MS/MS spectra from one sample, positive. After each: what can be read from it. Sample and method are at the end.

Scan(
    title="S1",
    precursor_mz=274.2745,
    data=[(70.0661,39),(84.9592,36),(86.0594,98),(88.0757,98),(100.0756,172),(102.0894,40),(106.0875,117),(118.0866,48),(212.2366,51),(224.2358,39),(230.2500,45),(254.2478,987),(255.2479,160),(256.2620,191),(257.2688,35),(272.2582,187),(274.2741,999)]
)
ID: Ion formula C16H36NO2+; adduct and structure open. RT 6.0 min.

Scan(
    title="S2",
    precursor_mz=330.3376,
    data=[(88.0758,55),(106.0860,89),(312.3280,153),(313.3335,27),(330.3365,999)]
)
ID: Ion formula C20H44NO2+; adduct and structure open. RT 7.1 min.

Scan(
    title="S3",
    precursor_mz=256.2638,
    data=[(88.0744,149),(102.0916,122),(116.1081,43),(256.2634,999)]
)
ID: Ion formula C16H34NO+; adduct and structure open. A better scan would help confirm this. RT 8.4 min.

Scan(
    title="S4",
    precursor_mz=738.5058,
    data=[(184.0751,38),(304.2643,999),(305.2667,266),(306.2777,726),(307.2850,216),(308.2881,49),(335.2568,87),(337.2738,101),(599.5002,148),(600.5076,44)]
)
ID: Ion formula probably C41H73NO8P+. A better scan would help confirm this. RT 8.8 min.

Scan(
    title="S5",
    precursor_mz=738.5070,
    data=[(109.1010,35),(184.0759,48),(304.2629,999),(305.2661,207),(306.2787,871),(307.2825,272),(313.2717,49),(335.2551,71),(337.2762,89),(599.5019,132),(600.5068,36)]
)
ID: [M+H]+ of C41H72NO8P; a weak lead is CCC=CCC=CCC=CCCCCCCCC(=O)OCC(O)COP(=O)(O)OCCNC(=O)CCCCCCCC=CCC=CCCCCC or something close to it. (p = 0.50). RT 8.8 min.
Peak assignments: 599.5019 = C39H67O4+; 306.2787 = C20H36NO+; 304.2629 = C20H34NO+; 184.0759 = C12H10NO+
Candidates for C41H72NO8P [M+H]+, with the chance of each: CCC=CCC=CCC=CCCCCCCCC(=O)OCC(O)COP(=O)(O)OCCNC(=O)CCCCCCCC=CCC=CCCCCC (0.50); none of these (0.50)

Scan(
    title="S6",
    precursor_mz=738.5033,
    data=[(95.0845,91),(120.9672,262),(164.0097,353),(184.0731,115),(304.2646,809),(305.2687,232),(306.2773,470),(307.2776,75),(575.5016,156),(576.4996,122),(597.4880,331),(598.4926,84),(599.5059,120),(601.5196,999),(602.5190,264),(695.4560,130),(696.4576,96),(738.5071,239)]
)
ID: Ion formula probably C39H74NNaO8P+. Likely class: Glycerophospholipids. (p = 0.88). RT 9.3 min.
Peak assignments: 738.5071 = C39H74NNaO8P+ (precursor); 696.4576 = C36H68NNaO8P+; 576.4996 = C36H66NO4+; 306.2773 = C18H37NNaO+; 304.2646 = C20H34NO+

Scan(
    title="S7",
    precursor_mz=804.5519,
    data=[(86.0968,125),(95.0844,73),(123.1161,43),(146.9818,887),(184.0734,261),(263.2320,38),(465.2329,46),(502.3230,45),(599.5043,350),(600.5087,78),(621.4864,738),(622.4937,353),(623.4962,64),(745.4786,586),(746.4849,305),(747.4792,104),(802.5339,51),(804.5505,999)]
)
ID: A weak lead: PC 36:4, C44H80NO8P, [M+Na]+. (p = 0.60). RT 9.4 min.
Peak assignments: 804.5505 = C44H80NNaO8P+ (precursor); 747.4792 = C40H71NNaO8P+•; 746.4849 = C41H72NaO8P+•; 745.4786 = C41H71NaO8P+; 599.5043 = C39H67O4+; 146.9818 = C2H5NaO4P+; 123.1161 = C9H15+; 86.0968 = C5H12N+

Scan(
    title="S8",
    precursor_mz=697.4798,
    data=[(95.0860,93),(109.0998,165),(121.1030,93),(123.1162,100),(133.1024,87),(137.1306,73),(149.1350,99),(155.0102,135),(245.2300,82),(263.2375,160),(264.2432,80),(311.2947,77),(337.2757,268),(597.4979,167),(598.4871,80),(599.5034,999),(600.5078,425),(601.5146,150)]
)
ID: Likely formula C39H69O8P ([M+H]+, ion C39H70O8P+). Likely class: Glycerophospholipids. A better scan would help confirm this. (p = 0.92). RT 9.4 min.
Peak assignments: 599.5034 = C39H67O4+; 311.2947 = C20H39O2+; 263.2375 = C18H31O+; 155.0102 = C3H8O5P+; 123.1162 = C9H15+; 95.0860 = C7H11+

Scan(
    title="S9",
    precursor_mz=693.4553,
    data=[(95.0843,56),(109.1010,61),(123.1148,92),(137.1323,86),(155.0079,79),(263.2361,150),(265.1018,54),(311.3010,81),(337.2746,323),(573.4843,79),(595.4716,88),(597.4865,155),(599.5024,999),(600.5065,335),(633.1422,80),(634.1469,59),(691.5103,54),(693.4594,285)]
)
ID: Ion formula C37H66NaO10+; adduct and structure open. A better scan would help confirm this. Some main peaks are unassigned, so the spectrum may be mixed. RT 9.6 min.

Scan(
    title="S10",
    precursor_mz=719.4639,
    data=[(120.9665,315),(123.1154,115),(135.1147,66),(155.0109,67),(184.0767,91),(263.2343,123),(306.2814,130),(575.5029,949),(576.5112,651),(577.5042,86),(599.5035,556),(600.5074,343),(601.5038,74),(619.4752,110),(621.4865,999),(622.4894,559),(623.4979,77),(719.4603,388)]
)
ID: Ion formula probably C39H69NaO8P+. (p = 0.64). RT 9.6 min.
Peak assignments: 719.4603 = C39H69NaO8P+ (precursor); 621.4865 = C39H66NaO4+; 599.5035 = C37H68NaO4+; 263.2343 = C16H32NaO+

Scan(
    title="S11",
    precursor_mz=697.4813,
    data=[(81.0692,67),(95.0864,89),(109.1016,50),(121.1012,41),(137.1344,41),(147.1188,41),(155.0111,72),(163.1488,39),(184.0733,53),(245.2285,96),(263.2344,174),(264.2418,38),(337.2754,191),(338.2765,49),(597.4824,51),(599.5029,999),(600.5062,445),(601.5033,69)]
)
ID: A weak lead: PA 36:4, C39H69O8P, [M+H]+. (p = 0.51). RT 9.6 min.
Peak assignments: 599.5029 = C39H67O4+; 155.0111 = C3H8O5P+; 121.1012 = C9H13+; 109.1016 = C8H13+; 95.0864 = C7H11+; 81.0692 = C6H9+

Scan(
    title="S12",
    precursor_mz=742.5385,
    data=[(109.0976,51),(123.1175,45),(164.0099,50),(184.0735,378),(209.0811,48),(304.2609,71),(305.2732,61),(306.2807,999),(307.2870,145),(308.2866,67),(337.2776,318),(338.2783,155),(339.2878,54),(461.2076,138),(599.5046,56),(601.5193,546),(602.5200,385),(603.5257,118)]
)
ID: Ion formula C41H77NO8P+; adduct and structure open. (p = 0.99). RT 9.6 min.
Peak assignments: 601.5193 = C39H69O4+; 599.5046 = C39H67O4+; 337.2776 = C24H35N+•; 209.0811 = C11H13O4+; 184.0735 = C5H15NO4P+; 164.0099 = C4H7NO4P+; 123.1175 = C9H15+

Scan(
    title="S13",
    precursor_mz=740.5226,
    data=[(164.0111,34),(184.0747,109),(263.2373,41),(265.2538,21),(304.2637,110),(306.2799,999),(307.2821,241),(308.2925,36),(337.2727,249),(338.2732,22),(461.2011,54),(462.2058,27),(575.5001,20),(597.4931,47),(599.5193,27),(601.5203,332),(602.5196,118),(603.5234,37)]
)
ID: [M+H]+ of C41H74NO8P; probably LNAPE 18:2/N-18:2, CCCCCC=CCC=CCCCCCCCC(=O)NCCOP(=O)(O)OCC(O)COC(=O)CCCCCCCC=CCC=CCCCCC or a near isomer. Likely class: Glycerophospholipids. (p = 0.76). RT 9.7 min.
Peak assignments: 601.5203 = C39H69O4+; 337.2727 = C21H37O3+; 306.2799 = C20H36NO+; 304.2637 = C20H34NO+; 263.2373 = C18H31O+
Candidates for C41H74NO8P [M+H]+, with the chance of each: LNAPE 18:2/N-18:2, CCCCCC=CCC=CCCCCCCCC(=O)NCCOP(=O)(O)OCC(O)COC(=O)CCCCCCCC=CCC=CCCCCC (0.76); none of these (0.24)

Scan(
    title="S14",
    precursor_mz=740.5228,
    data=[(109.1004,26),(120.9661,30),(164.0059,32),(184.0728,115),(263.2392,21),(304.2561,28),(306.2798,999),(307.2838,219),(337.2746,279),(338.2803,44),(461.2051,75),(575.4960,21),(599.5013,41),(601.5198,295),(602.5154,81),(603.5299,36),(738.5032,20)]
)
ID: [M+H]+ of C41H74NO8P; probably LNAPE 18:2/N-18:2, CCCCCC=CCC=CCCCCCCCC(=O)NCCOP(=O)(O)OCC(O)COC(=O)CCCCCCCC=CCC=CCCCCC or a near isomer. Likely class: Glycerophospholipids. (p = 0.76). RT 9.7 min.
Peak assignments: 602.5154 = C38H68NO4+; 601.5198 = C39H69O4+; 599.5013 = C39H67O4+; 337.2746 = C21H37O3+; 306.2798 = C20H36NO+; 184.0728 = C5H15NO4P+
Candidates for C41H74NO8P [M+H]+, with the chance of each: LNAPE 18:2/N-18:2, CCCCCC=CCC=CCCCCCCCC(=O)NCCOP(=O)(O)OCC(O)COC(=O)CCCCCCCC=CCC=CCCCCC (0.76); none of these (0.24)

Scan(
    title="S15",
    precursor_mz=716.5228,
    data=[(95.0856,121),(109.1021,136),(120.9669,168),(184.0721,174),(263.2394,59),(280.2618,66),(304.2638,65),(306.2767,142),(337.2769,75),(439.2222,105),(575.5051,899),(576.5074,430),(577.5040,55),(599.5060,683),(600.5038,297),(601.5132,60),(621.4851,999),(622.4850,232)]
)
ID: Ion formula C39H75NO8P+; adduct and structure open. Likely class: Glycerophospholipids. A better scan would help confirm this. (p = 0.95). RT 9.7 min.
Peak assignments: 621.4851 = C34H70O7P+; 575.5051 = C37H67O4+; 304.2638 = C20H34NO+; 184.0721 = C9H12O4+•; 109.1021 = C8H13+; 95.0856 = C7H11+

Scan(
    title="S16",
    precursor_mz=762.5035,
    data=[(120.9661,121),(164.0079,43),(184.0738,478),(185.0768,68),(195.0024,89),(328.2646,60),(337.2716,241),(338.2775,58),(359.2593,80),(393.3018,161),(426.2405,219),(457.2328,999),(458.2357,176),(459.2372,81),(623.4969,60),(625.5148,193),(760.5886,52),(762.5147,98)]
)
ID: Likely formula C41H74NO8P ([M+Na]+, ion C41H74NNaO8P+). (p = 0.91). RT 9.7 min.
Peak assignments: 625.5148 = C39H70NaO4+; 457.2328 = C21H39NaO7P+; 426.2405 = C22H37NO5P+; 393.3018 = C24H41O4+; 359.2593 = C23H35O3+; 337.2716 = C19H38NaO3+; 328.2646 = C22H34NO+; 195.0024 = C3H9NaO6P+; 164.0079 = C2H8NNaO4P+
Candidates for C41H74NO8P [M+Na]+, with the chance of each: LNAPE 18:2/N-18:2, CCCCCC=CCC=CCCCCCCCC(=O)NCCOP(=O)(O)OCC(O)COC(=O)CCCCCCCC=CCC=CCCCCC (0.30); none of these (0.70)

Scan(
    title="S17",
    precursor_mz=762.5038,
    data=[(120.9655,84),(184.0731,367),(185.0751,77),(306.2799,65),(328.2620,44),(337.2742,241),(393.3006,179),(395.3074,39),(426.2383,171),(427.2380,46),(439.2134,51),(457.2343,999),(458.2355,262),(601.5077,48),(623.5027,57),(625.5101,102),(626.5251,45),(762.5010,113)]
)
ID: Likely formula C41H74NO8P ([M+Na]+, ion C41H74NNaO8P+). (p = 0.90). RT 9.8 min.
Peak assignments: 762.5010 = C41H74NNaO8P+ (precursor); 427.2380 = C24H37NaO3P+; 426.2383 = C20H38NNaO5P+; 393.3006 = C24H41O4+; 337.2742 = C21H37O3+; 328.2620 = C20H35NNaO+; 306.2799 = C20H36NO+
Candidates for C41H74NO8P [M+Na]+, with the chance of each: LNAPE 18:2/N-18:2, CCCCCC=CCC=CCCCCCCCC(=O)NCCOP(=O)(O)OCC(O)COC(=O)CCCCCCCC=CCC=CCCCCC (0.30); none of these (0.70)

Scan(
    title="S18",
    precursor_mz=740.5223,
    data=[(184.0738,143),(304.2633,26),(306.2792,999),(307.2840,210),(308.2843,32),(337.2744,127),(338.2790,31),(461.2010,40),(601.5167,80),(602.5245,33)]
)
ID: Likely formula C41H74NO8P ([M+H]+, ion C41H75NO8P+). (p = 0.98). RT 9.8 min.
Peak assignments: 337.2744 = C21H37O3+; 306.2792 = C20H36NO+; 184.0738 = C5H15NO4P+
Candidates for C41H74NO8P [M+H]+, with the chance of each: LNAPE 18:2/N-18:2, CCCCCC=CCC=CCCCCCCCC(=O)NCCOP(=O)(O)OCC(O)COC(=O)CCCCCCCC=CCC=CCCCCC (0.30); none of these (0.70)

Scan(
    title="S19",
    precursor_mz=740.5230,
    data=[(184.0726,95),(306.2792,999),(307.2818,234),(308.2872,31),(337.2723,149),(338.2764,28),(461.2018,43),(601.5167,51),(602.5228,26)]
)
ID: Likely formula C41H74NO8P ([M+H]+, ion C41H75NO8P+). (p = 0.98). RT 9.8 min.
Peak assignments: 306.2792 = C20H36NO+; 184.0726 = C5H15NO4P+
Candidates for C41H74NO8P [M+H]+, with the chance of each: LNAPE 18:2/N-18:2, CCCCCC=CCC=CCCCCCCCC(=O)NCCOP(=O)(O)OCC(O)COC(=O)CCCCCCCC=CCC=CCCCCC (0.30); none of these (0.70)

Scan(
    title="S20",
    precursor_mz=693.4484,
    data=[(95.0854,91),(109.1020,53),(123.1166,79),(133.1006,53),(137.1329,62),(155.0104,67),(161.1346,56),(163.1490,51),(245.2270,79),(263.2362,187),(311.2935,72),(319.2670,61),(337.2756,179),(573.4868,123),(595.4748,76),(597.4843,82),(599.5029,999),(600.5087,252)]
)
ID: Ion formula probably C37H67NaO8P+. Some main peaks are unassigned, so the spectrum may be mixed. RT 9.9 min.

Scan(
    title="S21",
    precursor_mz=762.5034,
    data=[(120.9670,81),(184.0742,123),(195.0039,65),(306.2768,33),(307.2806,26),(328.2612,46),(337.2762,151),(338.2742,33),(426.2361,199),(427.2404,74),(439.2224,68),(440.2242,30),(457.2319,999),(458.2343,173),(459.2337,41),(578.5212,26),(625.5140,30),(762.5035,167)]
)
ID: [M+Na]+ of C41H74NO8P; a weak lead is LNAPE 18:2/N-18:2, CCCCCC=CCC=CCCCCCCCC(=O)NCCOP(=O)(O)OCC(O)COC(=O)CCCCCCCC=CCC=CCCCCC or something close to it. (p = 0.67). RT 9.9 min.
Peak assignments: 762.5035 = C41H74NNaO8P+ (precursor); 457.2319 = C21H39NaO7P+; 439.2224 = C21H37NaO6P+; 337.2762 = C24H35N+•; 328.2612 = C20H35NNaO+; 195.0039 = C3H9NaO6P+
Candidates for C41H74NO8P [M+Na]+, with the chance of each: LNAPE 18:2/N-18:2, CCCCCC=CCC=CCCCCCCCC(=O)NCCOP(=O)(O)OCC(O)COC(=O)CCCCCCCC=CCC=CCCCCC (0.67); none of these (0.33)

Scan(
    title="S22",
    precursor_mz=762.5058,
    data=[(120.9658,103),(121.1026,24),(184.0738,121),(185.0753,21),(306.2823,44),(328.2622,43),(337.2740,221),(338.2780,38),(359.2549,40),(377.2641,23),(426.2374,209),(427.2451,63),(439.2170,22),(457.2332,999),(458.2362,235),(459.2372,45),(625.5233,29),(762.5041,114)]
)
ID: [M+Na]+ of C41H74NO8P; a weak lead is LNAPE 18:2/N-18:2, CCCCCC=CCC=CCCCCCCCC(=O)NCCOP(=O)(O)OCC(O)COC(=O)CCCCCCCC=CCC=CCCCCC or something close to it. (p = 0.67). RT 9.9 min.
Peak assignments: 762.5041 = C41H74NNaO8P+ (precursor); 457.2332 = C21H39NaO7P+; 426.2374 = C20H38NNaO5P+; 337.2740 = C21H37O3+; 328.2622 = C20H35NNaO+
Candidates for C41H74NO8P [M+Na]+, with the chance of each: LNAPE 18:2/N-18:2, CCCCCC=CCC=CCCCCCCCC(=O)NCCOP(=O)(O)OCC(O)COC(=O)CCCCCCCC=CCC=CCCCCC (0.67); none of these (0.33)

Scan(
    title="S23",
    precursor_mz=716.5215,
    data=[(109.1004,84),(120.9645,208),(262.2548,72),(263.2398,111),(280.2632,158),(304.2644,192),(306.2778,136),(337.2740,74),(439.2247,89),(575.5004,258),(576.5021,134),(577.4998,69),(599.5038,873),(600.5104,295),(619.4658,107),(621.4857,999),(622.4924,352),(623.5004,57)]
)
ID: Ion formula probably C39H75NO8P+. (p = 0.59). RT 10.0 min.
Peak assignments: 623.5004 = C34H72O7P+; 621.4857 = C34H70O7P+; 600.5104 = C35H71NO4P+; 337.2740 = C21H37O3+; 304.2644 = C20H34NO+; 280.2632 = C18H34NO+; 109.1004 = C8H13+

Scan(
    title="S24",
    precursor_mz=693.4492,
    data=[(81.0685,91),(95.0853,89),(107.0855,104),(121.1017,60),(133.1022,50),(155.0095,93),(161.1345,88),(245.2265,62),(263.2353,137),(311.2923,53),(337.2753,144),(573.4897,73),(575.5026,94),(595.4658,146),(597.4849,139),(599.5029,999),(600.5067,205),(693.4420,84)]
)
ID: Ion formula probably C37H67NaO8P+. This ion alone may not settle the call. Some main peaks are unassigned, so the spectrum may be mixed. RT 10.0 min.

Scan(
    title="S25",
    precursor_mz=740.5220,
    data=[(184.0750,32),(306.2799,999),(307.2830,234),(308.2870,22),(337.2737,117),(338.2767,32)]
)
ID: [M+H]+ of C41H74NO8P; probably LNAPE 18:2/N-18:2, CCCCCC=CCC=CCCCCCCCC(=O)NCCOP(=O)(O)OCC(O)COC(=O)CCCCCCCC=CCC=CCCCCC or a near isomer. Likely class: Glycerophospholipids. (p = 0.74). RT 10.1 min.
Peak assignments: 337.2737 = C21H37O3+; 306.2799 = C20H36NO+
Candidates for C41H74NO8P [M+H]+, with the chance of each: LNAPE 18:2/N-18:2, CCCCCC=CCC=CCCCCCCCC(=O)NCCOP(=O)(O)OCC(O)COC(=O)CCCCCCCC=CCC=CCCCCC (0.74); none of these (0.26)

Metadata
Mass spectrometer: maXis
This injection: blank or medium control
Sample: method: C18 RP-UPLC, Bruker maXis Impact QTOF; material: food; extract: ethanol
Project: ONR - Human Diet - QTOF
